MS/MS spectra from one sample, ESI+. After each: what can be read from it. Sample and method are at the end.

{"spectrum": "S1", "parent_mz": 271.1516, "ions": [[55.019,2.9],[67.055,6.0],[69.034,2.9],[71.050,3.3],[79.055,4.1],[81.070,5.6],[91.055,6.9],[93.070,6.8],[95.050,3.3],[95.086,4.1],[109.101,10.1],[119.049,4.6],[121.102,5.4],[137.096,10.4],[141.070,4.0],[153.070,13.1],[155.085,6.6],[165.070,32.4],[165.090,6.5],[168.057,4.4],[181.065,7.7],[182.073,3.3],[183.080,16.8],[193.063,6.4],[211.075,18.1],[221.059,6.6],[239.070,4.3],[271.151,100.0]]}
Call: Fragments with one fitting formula: 155.085 C12H11+, 141.070 C11H9+, 121.102 C9H13+, 109.101 C8H13+, 95.086 C7H11+, 93.070 C7H9+, 91.055 C7H7+, 81.070 C6H9+, 79.055 C6H7+, 71.050 C4H7O+, 69.034 C4H5O+, 67.055 C5H7+, 55.019 C3H3O+. Possible markers: 91.055 (benzyl or tropylium). Collision energy 27.5.

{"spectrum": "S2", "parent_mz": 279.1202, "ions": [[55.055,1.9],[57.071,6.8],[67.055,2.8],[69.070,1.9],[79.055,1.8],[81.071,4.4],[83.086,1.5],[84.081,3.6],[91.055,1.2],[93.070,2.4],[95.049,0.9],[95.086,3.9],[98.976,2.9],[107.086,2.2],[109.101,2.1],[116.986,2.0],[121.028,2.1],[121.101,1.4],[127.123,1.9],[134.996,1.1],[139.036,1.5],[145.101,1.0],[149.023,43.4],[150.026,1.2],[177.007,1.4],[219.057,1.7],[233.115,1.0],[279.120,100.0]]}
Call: Ion formula probably C13H20NaO5+. Collision energy 27.5.
Fragment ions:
- 279.120 precursor
- 149.023 C8H5O3+
- 121.028 C7H5O2+
- 109.101 C8H13+
- 107.086 C8H11+
- 95.086 C7H11+
- 93.070 C7H9+
- 81.071 C6H9+
- 79.055 C6H7+
- 69.070 C5H9+
- 67.055 C5H7+
- 57.071 C4H9+
- 55.055 C4H7+

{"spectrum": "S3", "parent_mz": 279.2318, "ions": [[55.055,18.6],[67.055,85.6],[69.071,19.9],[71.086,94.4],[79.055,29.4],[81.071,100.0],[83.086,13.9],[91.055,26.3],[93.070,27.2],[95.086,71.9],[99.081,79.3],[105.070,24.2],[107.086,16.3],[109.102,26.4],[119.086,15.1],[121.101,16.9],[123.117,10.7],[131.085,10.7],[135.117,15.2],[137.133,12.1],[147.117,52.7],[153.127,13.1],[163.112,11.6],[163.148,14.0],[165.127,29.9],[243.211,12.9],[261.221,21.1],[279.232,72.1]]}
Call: The ion is C18H31O2+. Likely class: Fatty Acyls. Collision energy 27.5.
Fragment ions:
- 279.232 precursor
- 261.221 C18H29O+ loss of H2O
- 243.211 C18H27+ loss of 2 H2O
- 165.127 C11H17O+
- 163.148 C12H19+
- 163.112 C11H15O+
- 153.127 C10H17O+
- 147.117 C11H15+
- 137.133 C10H17+
- 135.117 C10H15+
- 131.085 C10H11+
- 123.117 C9H15+
- 121.101 C9H13+
- 119.086 C9H11+
- 109.102 C8H13+
- 107.086 C8H11+
- 105.070 C8H9+
- 99.081 C6H11O+
- 95.086 C7H11+
- 93.070 C7H9+
- 91.055 C7H7+
- 83.086 C6H11+
- 81.071 C6H9+
- 79.055 C6H7+
- 71.086 C5H11+
- 69.071 C5H9+
- 67.055 C5H7+
- 55.055 C4H7+

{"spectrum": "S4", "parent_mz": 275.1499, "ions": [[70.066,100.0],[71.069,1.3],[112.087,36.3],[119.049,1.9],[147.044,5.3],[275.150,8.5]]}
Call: C14H19N4O2+; most likely C14H18N4O2 as [M+H]+. No structure assigned. Collision energy 27.5.
Fragment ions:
- 275.150 precursor
- 147.044 C9H7O2+
- 112.087 C5H10N3+
- 70.066 C4H8N+

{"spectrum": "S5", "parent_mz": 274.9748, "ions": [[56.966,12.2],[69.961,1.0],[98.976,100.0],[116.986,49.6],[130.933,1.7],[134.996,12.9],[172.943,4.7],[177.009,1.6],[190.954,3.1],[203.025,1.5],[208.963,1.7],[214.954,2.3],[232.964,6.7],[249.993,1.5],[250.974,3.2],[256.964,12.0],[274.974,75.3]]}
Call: Likely inorganic or metal-containing ion. Collision energy 27.5.

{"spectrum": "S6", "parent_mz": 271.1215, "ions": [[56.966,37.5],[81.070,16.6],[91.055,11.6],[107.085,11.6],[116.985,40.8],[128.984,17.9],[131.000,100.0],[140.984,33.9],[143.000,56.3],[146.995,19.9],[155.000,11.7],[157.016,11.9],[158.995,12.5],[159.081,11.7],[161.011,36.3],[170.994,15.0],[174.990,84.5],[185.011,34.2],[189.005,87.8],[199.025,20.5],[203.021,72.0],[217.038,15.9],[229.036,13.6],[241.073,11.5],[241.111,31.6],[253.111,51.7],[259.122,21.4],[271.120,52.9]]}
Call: Likely calcium adduct ion: CaC9H26NO3Cl+. Collision energy 27.5.

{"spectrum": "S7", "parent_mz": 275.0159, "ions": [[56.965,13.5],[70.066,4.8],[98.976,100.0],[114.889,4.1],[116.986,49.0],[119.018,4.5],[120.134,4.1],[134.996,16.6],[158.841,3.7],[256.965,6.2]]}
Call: Likely inorganic or metal-containing ion. Collision energy 27.5.

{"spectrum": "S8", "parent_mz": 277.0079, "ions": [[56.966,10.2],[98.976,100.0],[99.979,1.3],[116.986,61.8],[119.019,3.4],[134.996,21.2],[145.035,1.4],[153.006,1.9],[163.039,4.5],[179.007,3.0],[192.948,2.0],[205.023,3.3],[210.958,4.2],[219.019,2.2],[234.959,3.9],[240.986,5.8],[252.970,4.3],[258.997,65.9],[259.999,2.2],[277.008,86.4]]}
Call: Likely calcium adduct ion: CaC4H13O11+. Collision energy 27.5.

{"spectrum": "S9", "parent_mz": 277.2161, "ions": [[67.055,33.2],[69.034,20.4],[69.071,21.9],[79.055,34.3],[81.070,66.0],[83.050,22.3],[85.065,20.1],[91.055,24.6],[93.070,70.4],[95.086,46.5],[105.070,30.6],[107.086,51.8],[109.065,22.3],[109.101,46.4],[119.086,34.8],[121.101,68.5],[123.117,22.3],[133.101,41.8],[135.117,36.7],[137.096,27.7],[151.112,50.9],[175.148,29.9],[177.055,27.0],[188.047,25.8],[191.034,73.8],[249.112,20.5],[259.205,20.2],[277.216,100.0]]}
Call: The ion is C18H29O2+. Collision energy 27.5.
Fragment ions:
- 277.216 precursor
- 259.205 C18H27O+ loss of H2O
- 175.148 C13H19+
- 151.112 C10H15O+
- 137.096 C9H13O+
- 135.117 C10H15+
- 133.101 C10H13+
- 123.117 C9H15+
- 121.101 C9H13+
- 119.086 C9H11+
- 109.101 C8H13+
- 109.065 C7H9O+
- 107.086 C8H11+
- 105.070 C8H9+
- 95.086 C7H11+
- 93.070 C7H9+
- 91.055 C7H7+
- 85.065 C5H9O+
- 83.050 C5H7O+
- 81.070 C6H9+
- 79.055 C6H7+
- 69.071 C5H9+
- 69.034 C4H5O+
- 67.055 C5H7+

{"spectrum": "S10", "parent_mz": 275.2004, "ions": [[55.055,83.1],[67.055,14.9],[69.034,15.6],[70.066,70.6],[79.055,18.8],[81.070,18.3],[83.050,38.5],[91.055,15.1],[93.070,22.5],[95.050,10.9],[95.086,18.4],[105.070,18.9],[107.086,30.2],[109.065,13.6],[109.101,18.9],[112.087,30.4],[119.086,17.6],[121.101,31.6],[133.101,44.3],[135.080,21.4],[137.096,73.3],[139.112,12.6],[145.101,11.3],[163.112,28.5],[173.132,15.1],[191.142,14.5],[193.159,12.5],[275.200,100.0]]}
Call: Fragments with one fitting formula: 173.132 C13H17+, 145.101 C11H13+, 133.101 C10H13+, 121.101 C9H13+, 119.086 C9H11+, 112.087 C5H10N3+, 109.101 C8H13+, 109.065 C7H9O+, 107.086 C8H11+, 105.070 C8H9+, 95.086 C7H11+, 95.050 C6H7O+, 93.070 C7H9+, 91.055 C7H7+, 83.050 C5H7O+, 81.070 C6H9+, 79.055 C6H7+, 70.066 C4H8N+, 69.034 C4H5O+, 67.055 C5H7+, 55.055 C4H7+. Possible markers: 91.055 (benzyl or tropylium), 70.066 (proline immonium). Collision energy 27.5.

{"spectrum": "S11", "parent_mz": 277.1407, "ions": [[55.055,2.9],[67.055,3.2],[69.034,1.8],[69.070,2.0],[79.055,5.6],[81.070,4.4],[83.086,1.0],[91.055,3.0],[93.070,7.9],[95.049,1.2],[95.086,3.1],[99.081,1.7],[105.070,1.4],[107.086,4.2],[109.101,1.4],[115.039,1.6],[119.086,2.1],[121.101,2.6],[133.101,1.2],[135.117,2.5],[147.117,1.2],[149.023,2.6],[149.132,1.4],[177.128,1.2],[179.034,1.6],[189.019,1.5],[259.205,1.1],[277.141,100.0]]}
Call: C14H22NaO4+; most likely C14H22O4 as [M+Na]+. No structure assigned. Collision energy 27.5.
Fragment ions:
- 277.141 precursor
- 177.128 C12H17O+
- 149.132 C11H17+
- 147.117 C11H15+
- 135.117 C10H15+
- 133.101 C10H13+
- 121.101 C9H13+
- 119.086 C9H11+
- 115.039 C5H7O3+
- 109.101 C8H13+
- 107.086 C8H11+
- 105.070 C8H9+
- 99.081 C6H11O+
- 95.086 C7H11+
- 95.049 C6H7O+
- 93.070 C7H9+
- 91.055 C7H7+
- 83.086 C6H11+
- 81.070 C6H9+
- 79.055 C6H7+
- 69.070 C5H9+
- 69.034 C4H5O+
- 67.055 C5H7+
- 55.055 C4H7+

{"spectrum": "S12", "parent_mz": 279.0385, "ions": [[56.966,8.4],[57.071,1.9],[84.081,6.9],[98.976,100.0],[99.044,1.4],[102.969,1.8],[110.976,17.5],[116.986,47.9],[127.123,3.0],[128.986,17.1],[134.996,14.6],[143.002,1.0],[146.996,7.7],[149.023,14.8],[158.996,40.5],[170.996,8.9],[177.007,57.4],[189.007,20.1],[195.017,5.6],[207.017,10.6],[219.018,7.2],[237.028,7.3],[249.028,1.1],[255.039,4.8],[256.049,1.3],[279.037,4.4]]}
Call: Likely calcium adduct ion: CaC8H15O8+. Collision energy 27.5.

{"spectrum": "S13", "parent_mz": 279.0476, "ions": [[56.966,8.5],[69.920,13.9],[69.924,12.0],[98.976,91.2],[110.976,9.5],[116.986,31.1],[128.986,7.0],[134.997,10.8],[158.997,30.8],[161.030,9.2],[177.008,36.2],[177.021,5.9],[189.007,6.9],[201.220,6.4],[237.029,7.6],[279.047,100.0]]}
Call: Likely calcium adduct ion: CaC5H16N2O7Na+. Collision energy 27.5.

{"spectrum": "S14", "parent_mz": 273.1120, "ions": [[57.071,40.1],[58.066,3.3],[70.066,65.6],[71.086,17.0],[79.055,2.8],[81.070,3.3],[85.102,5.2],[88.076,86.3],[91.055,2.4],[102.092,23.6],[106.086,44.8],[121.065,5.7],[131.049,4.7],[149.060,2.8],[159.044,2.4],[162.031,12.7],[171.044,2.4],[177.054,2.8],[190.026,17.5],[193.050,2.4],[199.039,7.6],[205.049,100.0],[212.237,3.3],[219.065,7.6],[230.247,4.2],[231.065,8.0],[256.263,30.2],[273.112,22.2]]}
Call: Mass differences fit C5H8 to 205.049. Fragments with one fitting formula: 121.065 C8H9O+, 106.086 C4H12NO2+, 102.092 C5H12NO+, 88.076 C4H10NO+, 85.102 C6H13+, 71.086 C5H11+, 70.066 C4H8N+, 57.071 C4H9+. Possible markers: 70.066 (proline immonium). Collision energy 27.5.

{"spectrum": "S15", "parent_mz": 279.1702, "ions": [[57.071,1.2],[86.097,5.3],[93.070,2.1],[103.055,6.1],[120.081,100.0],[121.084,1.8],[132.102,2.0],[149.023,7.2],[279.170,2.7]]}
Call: Tentatively H-Phe-Leu-OH, CC(C)CC(NC(=O)C(N)Cc1ccccc1)C(=O)O or a related isomer (C15H22N2O3, [M+H]+). Likely class: Carboxylic acids and derivatives. Collision energy 27.5.
Fragment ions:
- 279.170 precursor
- 149.023 C8H5O3+
- 120.081 C8H10N+
- 103.055 C8H7+
- 86.097 C5H12N+

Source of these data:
Species named by the depositors: Clematis chinensis
Instrument: Q Exactive
Data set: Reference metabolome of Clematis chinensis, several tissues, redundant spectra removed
